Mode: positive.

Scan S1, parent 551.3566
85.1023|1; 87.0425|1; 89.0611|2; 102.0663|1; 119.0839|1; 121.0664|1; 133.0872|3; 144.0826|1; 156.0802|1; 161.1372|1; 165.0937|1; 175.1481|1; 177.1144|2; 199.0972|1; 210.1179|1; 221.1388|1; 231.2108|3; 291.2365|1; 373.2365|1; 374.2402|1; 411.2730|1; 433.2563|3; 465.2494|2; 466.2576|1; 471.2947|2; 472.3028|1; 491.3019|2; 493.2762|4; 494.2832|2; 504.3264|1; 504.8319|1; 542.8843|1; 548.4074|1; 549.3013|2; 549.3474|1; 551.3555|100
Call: Ion formula probably C31H51O8+. This scan alone may not settle the call. RT = 384 s

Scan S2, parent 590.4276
85.1010|7 [C6H13+]; 89.0608|20; 121.0650|14 [C8H9O+]; 133.0658|2; 133.0873|22; 135.0794|2 [C9H11O+]; 144.0787|2; 147.0818|6; 149.0968|2 [C10H13O+]; 150.1011|2; 163.1108|3 [C11H15O+]; 165.0940|13; 177.1162|6; 209.1149|3; 239.1461|3; 247.2066|12 [C17H27O+]; 248.2082|4; 291.2325|20 [C19H31O2+]; 292.2357|5; 315.1764|2; 335.2594|6; 447.2593|4 [C22H39O9+]; 451.2326|2; 451.2549|2; 461.2339|3; 473.2816|2; 509.2729|2; 573.3989|50 [C31H57O9+ (NH3 lost)]; 574.4095|16; 575.4078|5; 587.3770|5; 588.3745|4; 590.4269|100 [precursor]
Call: Tentatively CCCCCCCCCc1ccc(OCCOCCOCCOCCOCCOCCOCCOCCO)cc1 (C31H56O9, [M+NH4]+). This scan alone may not settle the call. Confidence 0.66. RT = 385 s.
Chance of each structure for C31H56O9 [M+NH4]+: CCCCCCCCCc1ccc(OCCOCCOCCOCCOCCOCCOCCOCCO)cc1, p=0.66 | not listed, p=0.34

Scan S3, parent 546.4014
85.1017|5 [C6H13+]; 87.0463|4; 89.0606|25; 121.0673|13; 133.0867|42; 134.0899|4; 135.1176|4; 147.0815|8; 147.1159|7 [C11H15+]; 149.1324|5 [C11H17+]; 163.1104|5 [C11H15O+]; 165.0925|15; 166.0928|7; 175.1461|6; 177.1118|12; 199.1279|5; 209.1194|4; 221.1402|4; 231.2121|14; 232.1310|5; 247.2065|22 [C17H27O+]; 248.2100|5; 291.2307|21 [C19H31O2+]; 351.2537|4; 403.2344|16 [C20H35O8+]; 404.2395|7; 411.2739|6; 461.2685|4; 465.2413|5; 471.2954|19; 485.3517|4; 504.3212|4; 529.3730|75 [C29H53O8+ (NH3 lost)]; 530.3784|31; 531.3849|5; 546.4020|100 [precursor]
Call: Tentatively CCCCCCCCCc1ccc(OCCOCCOCCOCCOCCOCCOCCO)cc1 or a related isomer (C29H52O8, [M+NH4]+). Confidence 0.52. RT = 386 s.
Chance of each structure for C29H52O8 [M+NH4]+: CCCCCCC(C)(C)c1ccc(OCCOCCOCCOCCOCCOCCOCCO)cc1, p=0.21 | CCCCCCCCCc1ccc(OCCOCCOCCOCCOCCOCCOCCO)cc1, p=0.12 | not listed, p=0.67

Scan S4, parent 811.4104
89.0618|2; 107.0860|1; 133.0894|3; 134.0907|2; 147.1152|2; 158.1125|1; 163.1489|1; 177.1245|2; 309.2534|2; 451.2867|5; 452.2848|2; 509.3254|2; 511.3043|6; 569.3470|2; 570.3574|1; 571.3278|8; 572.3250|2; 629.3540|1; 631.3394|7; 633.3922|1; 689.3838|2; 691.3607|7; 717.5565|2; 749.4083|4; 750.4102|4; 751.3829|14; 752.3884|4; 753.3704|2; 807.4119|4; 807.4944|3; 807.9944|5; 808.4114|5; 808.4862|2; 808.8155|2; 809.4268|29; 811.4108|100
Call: Ion formula probably C39H64NaO16+. RT = 389 s

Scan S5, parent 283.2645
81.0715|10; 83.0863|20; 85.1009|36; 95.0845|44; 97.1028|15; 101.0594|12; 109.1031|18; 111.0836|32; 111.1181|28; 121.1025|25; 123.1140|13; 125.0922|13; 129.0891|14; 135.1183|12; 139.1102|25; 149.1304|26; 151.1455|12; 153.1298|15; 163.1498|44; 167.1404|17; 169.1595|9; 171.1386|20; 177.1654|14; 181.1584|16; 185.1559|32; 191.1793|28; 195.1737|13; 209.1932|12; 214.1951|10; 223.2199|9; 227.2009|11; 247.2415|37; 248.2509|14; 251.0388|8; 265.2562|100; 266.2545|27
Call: Composition C18H35O2+; not identified further. RT = 389 s

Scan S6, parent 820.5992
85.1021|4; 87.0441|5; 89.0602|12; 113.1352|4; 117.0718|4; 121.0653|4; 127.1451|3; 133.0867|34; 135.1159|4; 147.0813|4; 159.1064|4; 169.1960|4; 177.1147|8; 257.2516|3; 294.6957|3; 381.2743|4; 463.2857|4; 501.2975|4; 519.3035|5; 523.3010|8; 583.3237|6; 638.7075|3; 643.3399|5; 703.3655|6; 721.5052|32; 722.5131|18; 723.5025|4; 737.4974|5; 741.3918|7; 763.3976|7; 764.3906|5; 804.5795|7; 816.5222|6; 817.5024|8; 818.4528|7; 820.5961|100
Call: Ion formula probably C40H86NO15+. RT = 389 s

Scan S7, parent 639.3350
89.0575|2; 93.0696|3 [C7H9+]; 95.0866|2; 119.0846|3 [C9H11+]; 131.0860|3 [C10H11+]; 133.0882|4; 146.1082|2; 159.1164|2 [C12H15+]; 163.1488|2 [C12H19+]; 177.1120|3 [C8H17O4+]; 242.2843|4; 257.2246|6; 258.2305|2; 275.2347|2; 287.1463|3 [C12H24NaO6+]; 317.2424|5; 339.2299|2; 397.2665|3; 399.2563|9 [C18H39O9+]; 443.6883|2; 457.2902|4 [C26H42NaO5+]; 459.2712|12 [C25H40NaO6+]; 481.2828|2; 494.3546|2; 517.3163|4 [C30H45O7+]; 519.2985|9; 520.2975|7 [C27H45NaO8+•]; 559.3301|2; 577.3330|11 [C30H50NaO9+ (CH2O3 lost)]; 578.3425|3; 579.3139|21 [C29H48NaO10+ (C2H4O2 lost)]; 580.3159|6; 592.3813|2; 636.3640|2; 637.3523|31; 639.3348|100 [precursor]
Call: Ion formula probably C31H52NaO12+. Confidence 0.58. RT = 389 s

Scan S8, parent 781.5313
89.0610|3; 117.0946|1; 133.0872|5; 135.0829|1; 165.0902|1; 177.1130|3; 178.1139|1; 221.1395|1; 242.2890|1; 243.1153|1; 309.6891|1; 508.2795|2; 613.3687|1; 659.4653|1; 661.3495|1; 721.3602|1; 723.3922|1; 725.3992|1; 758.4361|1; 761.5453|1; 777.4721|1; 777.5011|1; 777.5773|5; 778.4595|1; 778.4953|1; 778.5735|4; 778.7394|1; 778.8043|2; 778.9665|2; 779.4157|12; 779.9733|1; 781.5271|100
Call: Ion formula probably C38H78NaO14+. This ion alone may not settle the call. RT = 390 s

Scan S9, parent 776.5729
75.0530|3; 87.0423|4; 89.0614|32; 111.1155|3; 131.0745|3; 133.0862|20; 161.1204|4 [C11H15N+•]; 161.1444|3; 169.1944|4 [C12H25+]; 177.1147|12 [C11H15NO+•]; 179.1262|3; 221.1492|3; 257.2498|4; 301.2704|4; 355.6746|4; 535.3596|3; 542.8366|3; 550.3381|3; 601.3623|3; 612.4693|3 [C31H66NO10+]; 659.4213|3; 659.4808|6; 677.4793|36 [C36H69O11+ (C2H13NO3 lost)]; 678.4791|16 [C35H68NO11+ (C3H14O3 lost)]; 679.4845|8; 682.3312|3; 699.5157|3; 721.3937|4; 759.5538|9; 761.1803|3; 767.9744|3; 772.4831|3; 773.5197|4; 774.4841|3; 774.9960|7; 776.5709|100 [precursor]
Call: Ion formula probably C38H82NO14+. Confidence 0.75. RT = 390 s

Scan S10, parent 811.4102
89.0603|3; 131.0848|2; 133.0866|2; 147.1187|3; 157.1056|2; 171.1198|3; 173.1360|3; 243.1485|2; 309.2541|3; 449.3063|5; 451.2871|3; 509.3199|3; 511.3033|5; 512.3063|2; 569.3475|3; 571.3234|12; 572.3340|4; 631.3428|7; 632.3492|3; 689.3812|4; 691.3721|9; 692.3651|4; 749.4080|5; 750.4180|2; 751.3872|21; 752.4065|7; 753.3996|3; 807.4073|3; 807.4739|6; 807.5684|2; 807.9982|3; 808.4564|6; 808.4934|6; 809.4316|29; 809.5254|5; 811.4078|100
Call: Ion formula probably C41H63O16+. This scan alone may not settle the call. RT = 390 s

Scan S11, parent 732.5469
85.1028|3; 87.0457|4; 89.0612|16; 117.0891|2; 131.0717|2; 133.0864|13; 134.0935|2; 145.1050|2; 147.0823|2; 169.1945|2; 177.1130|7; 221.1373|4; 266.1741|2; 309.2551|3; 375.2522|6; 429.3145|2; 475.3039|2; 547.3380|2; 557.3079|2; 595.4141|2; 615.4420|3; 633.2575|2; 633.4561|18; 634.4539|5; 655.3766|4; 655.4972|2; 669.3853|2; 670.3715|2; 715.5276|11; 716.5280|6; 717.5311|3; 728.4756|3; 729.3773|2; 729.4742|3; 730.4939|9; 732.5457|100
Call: Ion formula probably C36H78NO13+. This scan alone may not settle the call. RT = 391 s

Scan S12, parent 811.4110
117.0714|2; 133.1002|5; 159.1180|2; 175.1497|3; 177.1160|4; 185.1362|3; 197.1359|2; 211.1445|2; 291.2366|2; 451.2814|4 [C29H39O4+]; 452.2805|2; 511.3075|6; 512.3151|4; 569.3533|3 [C27H53O12+]; 571.3281|12; 572.3297|4; 629.3629|4; 631.3472|8 [C35H51O10+]; 632.3474|2; 633.3808|3; 689.3833|2; 691.3712|9 [C37H55O12+]; 692.3773|2; 693.3726|2; 716.5441|3; 717.5494|2; 749.4065|8 [C40H61O13+ (CH2O3 lost)]; 751.3855|18 [C39H59O14+ (C2H4O2 lost)]; 752.3943|6 [C39H60O14+•]; 807.4203|5; 807.4778|3; 808.4151|4; 808.4847|5; 809.4258|34; 809.5433|2; 811.4081|100 [precursor]
Call: Ion formula probably C41H63O16+. This scan alone may not settle the call. Confidence 0.72. RT = 391 s.
Chance of each structure for C41H62O16 [M+H]+: CCOCC1C2(C)CCC3C(C)(C(OC(C)=O)C(OC(C)=O)C4(C)C3(O)CC(C)C3OC34C(=O)OC)C2C(OC(C)=O)C(OC(C)=O)C1(COC)C(C)OC(C)=O, p=0.06 | CCOCC1(C(C)OC(C)=O)C(OC(C)=O)C(OC(C)=O)C2C(C)(CCC3C2(C)C(OC(C)=O)C(OC(C)=O)C2(C)C3(O)CC(C)C3OC32C(=O)OC)C1COC, p=0.06 | not listed, p=0.88

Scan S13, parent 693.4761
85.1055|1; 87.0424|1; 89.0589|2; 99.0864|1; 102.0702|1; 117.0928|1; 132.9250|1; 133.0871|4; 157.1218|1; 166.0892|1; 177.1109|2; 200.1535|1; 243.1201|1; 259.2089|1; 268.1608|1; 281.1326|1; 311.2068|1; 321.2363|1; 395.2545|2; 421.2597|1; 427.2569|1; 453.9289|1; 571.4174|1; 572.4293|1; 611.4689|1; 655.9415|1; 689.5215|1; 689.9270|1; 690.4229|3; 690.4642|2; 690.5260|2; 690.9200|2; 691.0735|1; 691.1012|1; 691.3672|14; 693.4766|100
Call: Composition C34H70NaO12+; not identified further. This ion alone may not settle the call. RT = 392 s

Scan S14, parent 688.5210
87.0445|3 [C4H7O2+]; 89.0594|23 [C4H9O2+]; 113.1306|3; 133.0869|19; 177.1118|20 [C8H17O4+]; 203.1265|2 [C10H19O4+]; 213.2272|2; 221.1397|4 [C13H19NO2+•]; 261.2204|2 [C18H29O+]; 265.1606|2; 281.1695|2; 291.2292|4; 301.2720|2 [C18H37O3+]; 313.2279|2; 320.1912|2; 320.2423|3 [C16H34NO5+]; 327.1996|2 [C14H31O8+]; 427.2416|2; 445.2654|2 [C19H41O11+]; 451.2386|2; 485.3053|2; 503.3004|2; 571.4224|4 [C32H59O8+]; 589.4282|15 [C32H61O9+ (C2H13NO3 lost)]; 590.4327|6; 605.3868|2; 636.4086|5; 636.9099|3; 671.4899|15 [C34H71O12+ (NH3 lost)]; 672.4991|6; 673.4631|2; 685.4174|3; 686.0772|2; 686.4203|3; 686.4700|3; 688.5219|100 [precursor]
Call: Ion C34H74NO12+, likely [M+NH4]+ of C34H70O12; structure open. Class: Organooxygen compounds. Confidence 0.75. RT = 392 s.
Chance of each structure for C34H70O12 [M+NH4]+: CCCCCCCCCCCCOCCOCCOCCOCCOCCOCCOCCOCCOCCOCCOCCO, p=0.19 | not listed, p=0.81

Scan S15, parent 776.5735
89.0592|5 [C4H9O2+]; 97.1076|4; 103.0403|6; 117.0909|6 [C6H13O2+]; 121.1039|6; 130.9946|4; 131.0710|7 [C6H11O3+]; 133.0863|30; 144.0709|4; 169.1933|5; 177.1125|15 [C8H17O4+]; 185.1293|4; 211.1556|4; 242.2787|4; 257.2505|4; 265.1635|5 [C12H25O6+]; 308.2370|4 [C22H30N+]; 459.3163|4; 467.2803|4; 481.9471|4; 541.2936|4; 659.4885|6; 661.3498|5; 677.4860|75 [C36H69O11+ (C2H13NO3 lost)]; 678.4844|31; 679.4788|11; 699.4246|4; 699.5070|9; 700.6707|4; 743.3096|4; 759.5480|13 [C38H79O14+ (NH3 lost)]; 772.4941|4; 773.4512|5; 773.4716|8; 774.9970|4; 776.5742|100 [precursor]
Call: Ion formula probably C38H82NO14+. This scan alone may not settle the call. Confidence 0.73. RT = 392 s.
Chance of each structure for C38H78O14 [M+NH4]+: CCCCCCCCCCCCOCCOCCOCCOCCOCCOCCOCCOCCOCCOCCOCCOCCOCCO, p=0.19 | not listed, p=0.81

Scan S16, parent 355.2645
81.0699|6 [C6H9+]; 95.0859|7 [C7H11+]; 107.0879|4; 109.1017|8 [C8H13+]; 119.0858|7 [C9H11+]; 121.0662|5; 121.1006|19 [C9H13+]; 123.1186|5; 131.0914|6; 133.1026|22; 145.1016|16 [C11H13+]; 147.1210|8; 149.1354|7; 159.1163|13 [C12H15+]; 171.1230|9; 173.1293|13; 183.1196|5; 185.1319|14 [C14H17+]; 199.1471|11 [C15H19+]; 201.1622|14 [C15H21+]; 211.1549|9; 212.1470|5; 213.1644|9 [C16H21+]; 215.1830|37; 221.1566|7; 261.1831|8 [C17H25O2+ (C7H10 lost)]; 281.1872|6; 283.2471|5; 309.2580|50 [C23H33+ (CH2O2 lost)]; 310.2667|6 [C23H34+•]; 319.2434|7; 331.3063|5; 337.2538|28 [C24H33O+ (H2O lost)]; 353.2306|7; 353.2650|5; 355.2619|100 [precursor]
Call: Composition C24H35O2+; not identified further. This scan alone may not settle the call. Confidence 0.96. RT = 393 s

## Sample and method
Source: Homo sapiens
Mass spectrometer: maXis impact HD
Material: stool (fecal swab)
Extract: 90% ethanol-water
Method: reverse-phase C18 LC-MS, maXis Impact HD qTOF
Title: American Gut Phase 1 - Metabolomics
